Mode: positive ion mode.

Spectrum(spectrumId=1, pepmass=360.1832, peaks=[(163.075, 999, "C10H11O2+"), (105.034, 260, "C7H5O+"), (343.160, 136), (127.150, 89), (163.111, 80, "C11H15O+"), (304.115, 71, "C16H18NO5+"), (125.134, 65, "C9H17+"), (165.075, 64, "C6H13O5+"), (313.066, 61), (128.965, 52)])
-> Tentatively Di(propylene glycol) dibenzoate, CC(COCC(C)OC(=O)c1ccccc1)OC(=O)c1ccccc1 or a related isomer (C20H22O5, [M+NH4]+). tR 6.0 min.
Possible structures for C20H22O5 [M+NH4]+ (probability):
  Di(propylene glycol) dibenzoate, CC(COCC(C)OC(=O)c1ccccc1)OC(=O)c1ccccc1: 19%
  3-(3-benzoyloxypropoxy)propyl benzoate, O=C(OCCCOCCCOC(=O)c1ccccc1)c1ccccc1: 8%
  2-(2-benzoyloxypropoxy)propyl benzoate, CC(COC(=O)c1ccccc1)OCC(C)OC(=O)c1ccccc1: 4%
  2-(1-benzoyloxypropan-2-yloxy)propyl benzoate, CC(COC(=O)c1ccccc1)OC(C)COC(=O)c1ccccc1: 3%
  not listed: 66%

Spectrum(spectrumId=2, pepmass=239.1247, peaks=[(163.074, 999, "C10H11O2+"), (105.033, 348, "C7H5O+"), (233.030, 241), (117.088, 217), (164.078, 150), (163.046, 128), (223.209, 98), (140.043, 58)])
-> Likely formula C13H18O4 ([M+H]+, ion C13H19O4+). Class: Benzene and substituted derivatives. This scan alone may not settle the call. tR 6.0 min.
Possible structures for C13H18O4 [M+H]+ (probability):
  1-(2-hydroxypropoxy)propan-2-yl benzoate, CC(O)COCC(C)OC(=O)c1ccccc1: 29%
  3-(3-hydroxypropoxy)propyl benzoate, O=C(OCCCOCCCO)c1ccccc1: 10%
  2-(2-hydroxypropoxy)propyl benzoate, CC(O)COC(C)COC(=O)c1ccccc1: 5%
  1-(1-hydroxypropan-2-yloxy)propan-2-yl benzoate, CC(CO)OCC(C)OC(=O)c1ccccc1: 5%
  2-(1-hydroxypropan-2-yloxy)propyl benzoate, CC(CO)OC(C)COC(=O)c1ccccc1: 3%
  not listed: 48%

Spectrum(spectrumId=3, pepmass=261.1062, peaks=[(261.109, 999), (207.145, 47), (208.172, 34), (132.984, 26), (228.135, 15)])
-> The ion is C13H18NaO4+. Another ion of the same compound would help confirm this. tR 5.9 min.

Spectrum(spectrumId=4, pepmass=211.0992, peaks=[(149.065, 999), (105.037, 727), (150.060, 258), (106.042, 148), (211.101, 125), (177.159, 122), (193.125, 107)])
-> Candidate ion formulas, none certain: C8H19O4S+ (score 0.17, explains 65%). tR 5.9 min.

Spectrum(spectrumId=5, pepmass=211.0961, peaks=[(149.061, 999, "C9H9O2+"), (158.877, 100), (109.103, 97), (149.008, 81), (105.035, 73), (183.141, 73), (153.118, 61), (150.047, 57), (197.007, 52), (164.029, 49)])
-> [M+H]+ of C11H14O4; best candidate, uncertain: 2-(2-Hydroxyethoxy)ethyl benzoate, O=C(OCCOCCO)c1ccccc1. tR 5.8 min.
Possible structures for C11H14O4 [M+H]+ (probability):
  2-(2-Hydroxyethoxy)ethyl benzoate, O=C(OCCOCCO)c1ccccc1: 57%
  not listed: 43%

Spectrum(spectrumId=6, pepmass=343.1551, peaks=[(163.077, 999, "C10H11O2+"), (164.077, 179), (105.036, 174), (105.015, 38), (106.031, 35), (109.100, 32), (319.166, 32), (189.939, 30), (91.048, 29), (341.067, 29)])
-> [M+H]+ of C20H22O5; probably Di(propylene glycol) dibenzoate, CC(COCC(C)OC(=O)c1ccccc1)OC(=O)c1ccccc1 or a near isomer. This scan alone may not settle the call. tR 5.4 min.
Possible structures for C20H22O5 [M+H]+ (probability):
  Di(propylene glycol) dibenzoate, CC(COCC(C)OC(=O)c1ccccc1)OC(=O)c1ccccc1: 38%
  2-(2-benzoyloxypropoxy)propyl benzoate, CC(COC(=O)c1ccccc1)OCC(C)OC(=O)c1ccccc1: 8%
  3-(3-benzoyloxypropoxy)propyl benzoate, O=C(OCCCOCCCOC(=O)c1ccccc1)c1ccccc1: 5%
  not listed: 49%

Spectrum(spectrumId=7, pepmass=332.1492, peaks=[(149.061, 999, "C9H9O2+"), (150.052, 183), (315.126, 105, "C18H19O5+"), (149.012, 49), (127.081, 48), (292.069, 42), (149.094, 39), (177.086, 39), (105.027, 33), (167.991, 33)])
-> [M+NH4]+ of C18H18O5; probably Diethylene glycol dibenzoate, O=C(OCCOCCOC(=O)c1ccccc1)c1ccccc1 or a near isomer. tR 5.8 min.
Possible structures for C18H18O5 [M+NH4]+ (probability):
  Diethylene glycol dibenzoate, O=C(OCCOCCOC(=O)c1ccccc1)c1ccccc1: 40%
  not listed: 60%

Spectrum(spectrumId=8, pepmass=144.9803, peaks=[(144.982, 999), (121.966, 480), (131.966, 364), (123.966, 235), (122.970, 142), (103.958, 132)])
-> Reads as inorganic or metal-containing ion. This scan alone may not settle the call. tR 6.0 min.

Spectrum(spectrumId=9, pepmass=239.1296, peaks=[(163.077, 999, "C10H11O2+"), (123.119, 289), (179.108, 285, "C11H15O2+"), (105.036, 267), (123.043, 198, "C7H7O2+"), (127.031, 150), (234.079, 139), (239.131, 128), (117.096, 40)])
-> Likely formula C13H18O4 ([M+H]+, ion C13H19O4+). Class: Benzene and substituted derivatives. This scan alone may not settle the call. tR 5.4 min.
Possible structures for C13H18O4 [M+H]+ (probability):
  1-(2-hydroxypropoxy)propan-2-yl benzoate, CC(O)COCC(C)OC(=O)c1ccccc1: 29%
  3-(3-hydroxypropoxy)propyl benzoate, O=C(OCCCOCCCO)c1ccccc1: 10%
  2-(2-hydroxypropoxy)propyl benzoate, CC(O)COC(C)COC(=O)c1ccccc1: 5%
  1-(1-hydroxypropan-2-yloxy)propan-2-yl benzoate, CC(CO)OCC(C)OC(=O)c1ccccc1: 5%
  2-(1-hydroxypropan-2-yloxy)propyl benzoate, CC(CO)OC(C)COC(=O)c1ccccc1: 3%
  not listed: 48%

Spectrum(spectrumId=10, pepmass=239.1277, peaks=[(163.074, 999, "C10H11O2+"), (105.032, 246, "C7H5O+"), (197.195, 110), (214.964, 92), (182.126, 37), (117.911, 29)])
-> Likely formula C13H18O4 ([M+H]+, ion C13H19O4+). Class: Benzene and substituted derivatives. This scan alone may not settle the call. tR 6.1 min.
Possible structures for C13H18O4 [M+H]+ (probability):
  1-(2-hydroxypropoxy)propan-2-yl benzoate, CC(O)COCC(C)OC(=O)c1ccccc1: 30%
  3-(3-hydroxypropoxy)propyl benzoate, O=C(OCCCOCCCO)c1ccccc1: 11%
  2-(2-hydroxypropoxy)propyl benzoate, CC(O)COC(C)COC(=O)c1ccccc1: 5%
  1-(1-hydroxypropan-2-yloxy)propan-2-yl benzoate, CC(CO)OCC(C)OC(=O)c1ccccc1: 5%
  2-(1-hydroxypropan-2-yloxy)propyl benzoate, CC(CO)OC(C)COC(=O)c1ccccc1: 3%
  not listed: 46%

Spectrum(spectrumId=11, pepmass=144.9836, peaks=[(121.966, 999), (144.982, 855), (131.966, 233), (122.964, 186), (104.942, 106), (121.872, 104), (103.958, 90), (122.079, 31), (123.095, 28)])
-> The ion is C5H2N2NaS+. This scan alone may not settle the call. Some main peaks are unassigned, so the spectrum may be mixed. tR 6.3 min.

Spectrum(spectrumId=12, pepmass=343.1558, peaks=[(163.076, 999, "C10H11O2+"), (164.083, 163), (105.032, 160, "C7H5O+"), (162.998, 42), (246.108, 40), (133.097, 39), (341.284, 39), (293.238, 32), (160.900, 27), (341.103, 26)])
-> [M+H]+ of C20H22O5; probably Di(propylene glycol) dibenzoate, CC(COCC(C)OC(=O)c1ccccc1)OC(=O)c1ccccc1 or a near isomer. Class: Benzene and substituted derivatives. This scan alone may not settle the call. tR 5.9 min.
Possible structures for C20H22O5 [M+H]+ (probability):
  Di(propylene glycol) dibenzoate, CC(COCC(C)OC(=O)c1ccccc1)OC(=O)c1ccccc1: 39%
  2-(2-benzoyloxypropoxy)propyl benzoate, CC(COC(=O)c1ccccc1)OCC(C)OC(=O)c1ccccc1: 9%
  3-(3-benzoyloxypropoxy)propyl benzoate, O=C(OCCCOCCCOC(=O)c1ccccc1)c1ccccc1: 8%
  2-(1-benzoyloxypropan-2-yloxy)propyl benzoate, CC(COC(=O)c1ccccc1)OC(C)COC(=O)c1ccccc1: 7%
  not listed: 37%

Spectrum(spectrumId=13, pepmass=343.1505, peaks=[(163.076, 999, "C10H11O2+"), (105.034, 253, "C7H5O+"), (164.079, 117), (164.062, 68), (164.045, 44), (145.100, 40, "C11H13+"), (164.020, 39), (341.143, 39), (234.068, 38), (213.148, 31)])
-> [M+H]+ of C20H22O5; best candidate, uncertain: Di(propylene glycol) dibenzoate, CC(COCC(C)OC(=O)c1ccccc1)OC(=O)c1ccccc1. Class: Benzene and substituted derivatives. tR 5.9 min.
Possible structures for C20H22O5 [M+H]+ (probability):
  Di(propylene glycol) dibenzoate, CC(COCC(C)OC(=O)c1ccccc1)OC(=O)c1ccccc1: 60%
  2-(2-benzoyloxypropoxy)propyl benzoate, CC(COC(=O)c1ccccc1)OCC(C)OC(=O)c1ccccc1: 11%
  3-(3-benzoyloxypropoxy)propyl benzoate, O=C(OCCCOCCCOC(=O)c1ccccc1)c1ccccc1: 10%
  2-(1-benzoyloxypropan-2-yloxy)propyl benzoate, CC(COC(=O)c1ccccc1)OC(C)COC(=O)c1ccccc1: 9%
  not listed: 10%

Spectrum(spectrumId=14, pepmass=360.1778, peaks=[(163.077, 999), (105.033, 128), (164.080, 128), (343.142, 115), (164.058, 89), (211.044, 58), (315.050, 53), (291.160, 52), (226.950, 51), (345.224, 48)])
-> The ion is C20H26NO5+. This scan alone may not settle the call. Some main peaks are unassigned, so the spectrum may be mixed. tR 5.4 min.

Spectrum(spectrumId=15, pepmass=315.1206, peaks=[(149.060, 999, "C9H9O2+"), (105.033, 200, "C7H5O+"), (150.060, 122), (150.038, 56), (313.203, 23), (244.988, 21)])
-> [M+H]+ of C18H18O5; best candidate, uncertain: Diethylene glycol dibenzoate, O=C(OCCOCCOC(=O)c1ccccc1)c1ccccc1. Another ion of the same compound would help confirm this. tR 5.6 min.

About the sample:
MS platform: maXis
Run type: blank
Method: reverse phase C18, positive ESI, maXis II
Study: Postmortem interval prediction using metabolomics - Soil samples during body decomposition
